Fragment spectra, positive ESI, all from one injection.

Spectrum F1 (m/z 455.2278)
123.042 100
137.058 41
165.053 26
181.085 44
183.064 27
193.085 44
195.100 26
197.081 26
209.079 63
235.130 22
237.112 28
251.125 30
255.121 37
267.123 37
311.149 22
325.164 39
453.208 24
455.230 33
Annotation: Unassigned. It comes off at 11.8 min.

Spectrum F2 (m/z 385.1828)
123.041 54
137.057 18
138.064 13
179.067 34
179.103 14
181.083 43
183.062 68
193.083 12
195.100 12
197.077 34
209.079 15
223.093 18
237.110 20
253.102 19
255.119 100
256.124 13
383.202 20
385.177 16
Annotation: Tentative composition C17H30NaO8+. It comes off at 11.1 min.
Peak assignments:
m/z 255.119 C11H20NaO5+ loss of C6H10O3
m/z 237.110 C11H18NaO4+ loss of C6H12O4
m/z 223.093 C10H16NaO4+ loss of C7H14O4
m/z 209.079 C9H14NaO4+ loss of C8H16O4
m/z 195.100 C11H15O3+ loss of C6H15NaO5
m/z 193.083 C9H14NaO3+ loss of C8H16O5
m/z 183.062 C7H12NaO4+
m/z 181.083 C8H14NaO3+
m/z 179.067 C8H12NaO3+
m/z 137.057 C6H10NaO2+
m/z 123.041 C5H8NaO2+

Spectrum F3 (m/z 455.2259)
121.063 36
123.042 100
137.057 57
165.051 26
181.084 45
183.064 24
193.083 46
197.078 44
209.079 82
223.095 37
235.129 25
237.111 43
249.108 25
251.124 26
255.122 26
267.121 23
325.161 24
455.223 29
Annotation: Ion C21H36NaO9+, likely [M+Na]+ of C21H36O9; structure open. It comes off at 11.3 min.
Peak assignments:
m/z 455.223 C21H36NaO9+ (precursor)
m/z 325.161 C15H26NaO6+ loss of C6H10O3
m/z 267.121 C12H20NaO5+ loss of C9H16O4
m/z 255.122 C13H19O5+
m/z 251.124 C12H20NaO4+
m/z 249.108 C12H18NaO4+
m/z 237.111 C13H17O4+
m/z 223.095 C10H16NaO4+
m/z 209.079 C9H14NaO4+
m/z 197.078 C8H14NaO4+
m/z 193.083 C9H14NaO3+
m/z 183.064 C9H11O4+
m/z 181.084 C8H14NaO3+
m/z 165.051 C7H10NaO3+
m/z 137.057 C6H10NaO2+
m/z 123.042 C5H8NaO2+

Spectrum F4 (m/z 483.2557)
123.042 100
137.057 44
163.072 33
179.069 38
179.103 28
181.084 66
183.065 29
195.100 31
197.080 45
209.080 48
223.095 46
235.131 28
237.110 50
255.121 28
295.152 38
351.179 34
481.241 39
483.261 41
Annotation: No confident match or formula. It comes off at 11.3 min.

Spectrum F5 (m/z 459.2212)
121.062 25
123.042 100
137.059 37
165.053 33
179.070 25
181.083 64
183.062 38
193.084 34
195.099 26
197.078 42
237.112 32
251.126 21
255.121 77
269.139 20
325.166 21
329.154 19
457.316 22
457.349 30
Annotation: Tentative composition C20H36NaO10+. Another ion of the same compound would help confirm this. It comes off at 11.3 min.
Peak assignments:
m/z 325.166 C17H25O6+ loss of C3H11NaO4
m/z 269.139 C14H21O5+ loss of C6H15NaO5
m/z 255.121 C11H20NaO5+
m/z 251.126 C12H20NaO4+
m/z 237.112 C13H17O4+
m/z 197.078 C8H14NaO4+
m/z 195.099 C9H16NaO3+
m/z 193.084 C9H14NaO3+
m/z 183.062 C7H12NaO4+
m/z 181.083 C8H14NaO3+
m/z 179.070 C10H11O3+
m/z 123.042 C5H8NaO2+
m/z 121.062 C6H10NaO+

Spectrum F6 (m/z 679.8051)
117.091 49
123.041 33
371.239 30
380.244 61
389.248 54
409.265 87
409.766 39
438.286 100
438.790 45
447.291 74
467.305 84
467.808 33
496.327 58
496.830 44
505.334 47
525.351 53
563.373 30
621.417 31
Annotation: Small ions: 117.091 C6H13O2+. It comes off at 10.8 min.

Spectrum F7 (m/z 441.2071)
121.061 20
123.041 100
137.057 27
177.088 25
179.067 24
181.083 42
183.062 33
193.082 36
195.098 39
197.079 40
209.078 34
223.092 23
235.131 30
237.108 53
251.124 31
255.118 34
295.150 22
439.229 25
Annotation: Ion C20H34NaO9+, likely [M+Na]+ of C20H34O9; structure open. A better scan would help confirm this. It comes off at 10.6 min.
Peak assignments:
m/z 295.150 C14H24NaO5+ loss of C6H10O4
m/z 235.131 C12H20NaO3+
m/z 209.078 C9H14NaO4+
m/z 183.062 C7H12NaO4+
m/z 181.083 C8H14NaO3+
m/z 179.067 C8H12NaO3+
m/z 177.088 C9H14NaO2+
m/z 137.057 C6H10NaO2+
m/z 123.041 C5H8NaO2+
m/z 121.061 C6H10NaO+

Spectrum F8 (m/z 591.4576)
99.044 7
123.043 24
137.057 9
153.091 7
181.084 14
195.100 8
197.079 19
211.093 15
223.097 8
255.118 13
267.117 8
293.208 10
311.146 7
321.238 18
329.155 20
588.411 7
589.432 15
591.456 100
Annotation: Tentative composition C34H64NaO6+. A better scan would help confirm this. It comes off at 8.3 min.

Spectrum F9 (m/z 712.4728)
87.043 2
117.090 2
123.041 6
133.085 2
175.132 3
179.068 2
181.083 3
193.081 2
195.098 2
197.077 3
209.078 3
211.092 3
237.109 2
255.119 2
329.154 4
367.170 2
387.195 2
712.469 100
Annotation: No confident match or formula. It comes off at 9.7 min.

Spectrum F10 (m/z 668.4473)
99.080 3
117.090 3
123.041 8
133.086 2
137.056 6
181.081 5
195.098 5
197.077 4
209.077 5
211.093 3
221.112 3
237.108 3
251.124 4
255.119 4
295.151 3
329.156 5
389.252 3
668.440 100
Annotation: Small ions: 133.086 C6H13O3+. It comes off at 9.8 min.

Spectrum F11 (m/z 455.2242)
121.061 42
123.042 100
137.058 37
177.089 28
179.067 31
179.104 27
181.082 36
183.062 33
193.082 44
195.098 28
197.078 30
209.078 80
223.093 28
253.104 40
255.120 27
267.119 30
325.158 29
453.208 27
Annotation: Ion C21H36NaO9+, likely [M+Na]+ of C21H36O9; structure open. A better scan would help confirm this. It comes off at 10.8 min.
Peak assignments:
m/z 267.119 C12H20NaO5+ loss of C9H16O4
m/z 255.120 C11H20NaO5+
m/z 253.104 C11H18NaO5+
m/z 223.093 C10H16NaO4+
m/z 209.078 C9H14NaO4+
m/z 197.078 C8H14NaO4+
m/z 195.098 C9H16NaO3+
m/z 183.062 C7H12NaO4+
m/z 179.104 C9H16NaO2+
m/z 179.067 C8H12NaO3+
m/z 177.089 C9H14NaO2+
m/z 123.042 C5H8NaO2+
m/z 121.061 C6H10NaO+

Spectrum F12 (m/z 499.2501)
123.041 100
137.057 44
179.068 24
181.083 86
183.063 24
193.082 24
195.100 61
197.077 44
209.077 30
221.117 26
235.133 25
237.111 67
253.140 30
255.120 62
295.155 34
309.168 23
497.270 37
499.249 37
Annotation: Tentative composition C23H40NaO10+. A better scan would help confirm this. It comes off at 11.2 min.
Peak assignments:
m/z 499.249 C23H40NaO10+ (precursor)
m/z 295.155 C16H23O5+
m/z 255.120 C11H20NaO5+
m/z 253.140 C12H22NaO4+
m/z 237.111 C11H18NaO4+
m/z 235.133 C14H19O3+
m/z 221.117 C13H17O3+
m/z 195.100 C9H16NaO3+
m/z 183.063 C7H12NaO4+
m/z 181.083 C8H14NaO3+
m/z 179.068 C8H12NaO3+
m/z 137.057 C6H10NaO2+
m/z 123.041 C5H8NaO2+

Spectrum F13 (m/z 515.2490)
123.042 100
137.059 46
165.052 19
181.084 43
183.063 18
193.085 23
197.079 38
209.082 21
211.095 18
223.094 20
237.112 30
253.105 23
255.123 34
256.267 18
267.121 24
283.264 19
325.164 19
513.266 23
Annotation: Unknown. It comes off at 12.0 min.

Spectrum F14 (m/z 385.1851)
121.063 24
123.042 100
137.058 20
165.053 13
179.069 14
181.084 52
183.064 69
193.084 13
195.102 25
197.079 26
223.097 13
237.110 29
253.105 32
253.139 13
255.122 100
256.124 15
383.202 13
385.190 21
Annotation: Tentative composition C17H30NaO8+. It comes off at 11.6 min.
Peak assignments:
m/z 255.122 C13H19O5+ loss of C4H11NaO3
m/z 253.105 C11H18NaO5+ loss of C6H12O3
m/z 237.110 C11H18NaO4+ loss of C6H12O4
m/z 197.079 C8H14NaO4+ loss of C9H16O4
m/z 195.102 C11H15O3+ loss of C6H15NaO5
m/z 193.084 C9H14NaO3+ loss of C8H16O5
m/z 181.084 C8H14NaO3+
m/z 179.069 C8H12NaO3+
m/z 137.058 C6H10NaO2+
m/z 123.042 C5H8NaO2+
m/z 121.063 C6H10NaO+

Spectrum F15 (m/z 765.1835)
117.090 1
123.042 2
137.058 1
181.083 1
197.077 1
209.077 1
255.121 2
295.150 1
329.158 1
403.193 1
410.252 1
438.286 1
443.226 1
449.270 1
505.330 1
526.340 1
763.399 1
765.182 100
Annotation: Tentative composition C32H38NaO20+. It comes off at 10.8 min.

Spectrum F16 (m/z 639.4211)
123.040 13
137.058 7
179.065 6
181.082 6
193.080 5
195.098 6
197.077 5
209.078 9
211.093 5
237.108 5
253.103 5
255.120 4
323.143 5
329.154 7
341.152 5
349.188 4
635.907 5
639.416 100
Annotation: Unknown. It comes off at 9.3 min.

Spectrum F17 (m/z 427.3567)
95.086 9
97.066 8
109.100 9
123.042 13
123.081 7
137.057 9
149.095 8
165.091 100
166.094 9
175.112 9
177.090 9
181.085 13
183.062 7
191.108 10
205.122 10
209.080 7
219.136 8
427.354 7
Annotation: Ion C29H47O2+, likely [M+H]+ of C29H46O2; structure open. Class: Prenol lipids. It comes off at 8.2 min.
Peak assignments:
m/z 427.354 C29H47O2+ (precursor)
m/z 205.122 C13H17O2+
m/z 177.090 C11H13O2+
m/z 175.112 C12H15O+
m/z 165.091 C10H13O2+
m/z 95.086 C7H11+
Candidates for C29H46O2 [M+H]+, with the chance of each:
0.10 CC(C)=CCCC(C)=CCCC(C)CCCC1(C)CCc2c(C)c(O)c(C)c(C)c2O1
0.03 C=CC(C(C)CCC=C(C)CCCC(C)C)C1(C)CCc2c(C)c(O)c(C)c(C)c2O1
0.87 not listed

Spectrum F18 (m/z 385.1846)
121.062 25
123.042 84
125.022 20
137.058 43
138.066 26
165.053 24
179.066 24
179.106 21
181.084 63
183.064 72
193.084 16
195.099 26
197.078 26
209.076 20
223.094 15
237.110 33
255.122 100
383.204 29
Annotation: Tentative composition C17H30NaO8+. It comes off at 12.1 min.
Peak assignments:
m/z 255.122 C13H19O5+ loss of C4H11NaO3
m/z 237.110 C11H18NaO4+ loss of C6H12O4
m/z 223.094 C10H16NaO4+ loss of C7H14O4
m/z 197.078 C8H14NaO4+ loss of C9H16O4
m/z 195.099 C9H16NaO3+ loss of C8H14O5
m/z 193.084 C9H14NaO3+ loss of C8H16O5
m/z 183.064 C7H12NaO4+
m/z 181.084 C8H14NaO3+
m/z 179.106 C11H15O2+
m/z 165.053 C7H10NaO3+
m/z 123.042 C5H8NaO2+
m/z 121.062 C6H10NaO+

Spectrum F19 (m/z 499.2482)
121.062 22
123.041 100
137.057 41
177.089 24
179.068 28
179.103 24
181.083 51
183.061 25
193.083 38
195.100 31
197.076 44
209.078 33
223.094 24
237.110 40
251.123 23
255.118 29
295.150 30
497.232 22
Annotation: Tentative composition C23H40NaO10+. A better scan would help confirm this. It comes off at 10.7 min.
Peak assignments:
m/z 237.110 C11H18NaO4+
m/z 223.094 C10H16NaO4+
m/z 209.078 C9H14NaO4+
m/z 195.100 C9H16NaO3+
m/z 193.083 C9H14NaO3+
m/z 181.083 C8H14NaO3+
m/z 179.068 C8H12NaO3+
m/z 177.089 C9H14NaO2+
m/z 137.057 C6H10NaO2+
m/z 123.041 C5H8NaO2+
m/z 121.062 C6H10NaO+

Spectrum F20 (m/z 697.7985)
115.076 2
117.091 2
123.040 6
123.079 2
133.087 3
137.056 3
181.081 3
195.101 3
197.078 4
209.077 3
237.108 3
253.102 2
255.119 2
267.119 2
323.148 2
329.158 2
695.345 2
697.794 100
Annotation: Small ions: 117.091 C6H13O2+, 115.076 C6H11O2+. It comes off at 9.7 min.

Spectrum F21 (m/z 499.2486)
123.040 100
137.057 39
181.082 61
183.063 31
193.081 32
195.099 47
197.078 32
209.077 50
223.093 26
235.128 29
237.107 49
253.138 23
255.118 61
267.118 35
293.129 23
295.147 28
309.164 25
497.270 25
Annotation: Tentative composition C23H40NaO10+. A better scan would help confirm this. It comes off at 10.6 min.

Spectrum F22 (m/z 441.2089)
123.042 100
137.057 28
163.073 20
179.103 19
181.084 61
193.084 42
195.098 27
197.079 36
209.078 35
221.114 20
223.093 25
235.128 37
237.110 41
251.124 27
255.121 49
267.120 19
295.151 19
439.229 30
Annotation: Ion C20H34NaO9+, likely [M+Na]+ of C20H34O9; structure open. A better scan would help confirm this. It comes off at 11.1 min.
Peak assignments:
m/z 295.151 C14H24NaO5+ loss of C6H10O4
m/z 267.120 C12H20NaO5+ loss of C8H14O4
m/z 255.121 C11H20NaO5+ loss of C9H14O4
m/z 251.124 C12H20NaO4+ loss of C8H14O5
m/z 237.110 C11H18NaO4+
m/z 221.114 C11H18NaO3+
m/z 209.078 C9H14NaO4+
m/z 197.079 C8H14NaO4+
m/z 195.098 C9H16NaO3+
m/z 193.084 C9H14NaO3+
m/z 181.084 C8H14NaO3+
m/z 163.073 C8H12NaO2+
m/z 137.057 C6H10NaO2+
m/z 123.042 C5H8NaO2+

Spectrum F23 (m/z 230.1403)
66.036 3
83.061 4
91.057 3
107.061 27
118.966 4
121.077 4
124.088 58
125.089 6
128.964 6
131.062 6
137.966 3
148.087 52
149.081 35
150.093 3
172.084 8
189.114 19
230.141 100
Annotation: Tentative composition C12H16N5+. A better scan would help confirm this. It comes off at 12.2 min.
Peak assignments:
m/z 230.141 C12H16N5+ (precursor)
m/z 189.114 C10H13N4+ loss of C2H3N
m/z 149.081 C7H9N4+ loss of C5H7N
m/z 148.087 C8H10N3+ loss of C4H6N2
m/z 107.061 C6H7N2+ loss of C6H9N3
m/z 83.061 C4H7N2+ loss of C8H9N3

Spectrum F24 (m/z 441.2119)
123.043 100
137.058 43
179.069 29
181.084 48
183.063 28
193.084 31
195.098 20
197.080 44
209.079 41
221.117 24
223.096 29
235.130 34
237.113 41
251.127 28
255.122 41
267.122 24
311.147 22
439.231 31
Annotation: Candidate ion formulas, none certain: C23H29N4O5+ (score 0.28, explains 95%). It comes off at 11.7 min.

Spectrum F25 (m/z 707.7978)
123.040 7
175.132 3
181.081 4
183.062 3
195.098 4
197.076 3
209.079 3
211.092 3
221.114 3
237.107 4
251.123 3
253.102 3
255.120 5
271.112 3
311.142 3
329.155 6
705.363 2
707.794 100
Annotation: Not annotated. It comes off at 9.5 min.

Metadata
Organism or sample type: Mus musculus
MS platform: maXis
Study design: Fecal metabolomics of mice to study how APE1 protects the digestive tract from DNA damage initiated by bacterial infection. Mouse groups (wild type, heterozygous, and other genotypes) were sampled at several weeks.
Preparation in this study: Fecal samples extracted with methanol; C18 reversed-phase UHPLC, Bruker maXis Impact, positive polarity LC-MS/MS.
Extract: methanol
Material: feces
Method: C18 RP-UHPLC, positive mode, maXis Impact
Data set: SEED Mouse Fecal
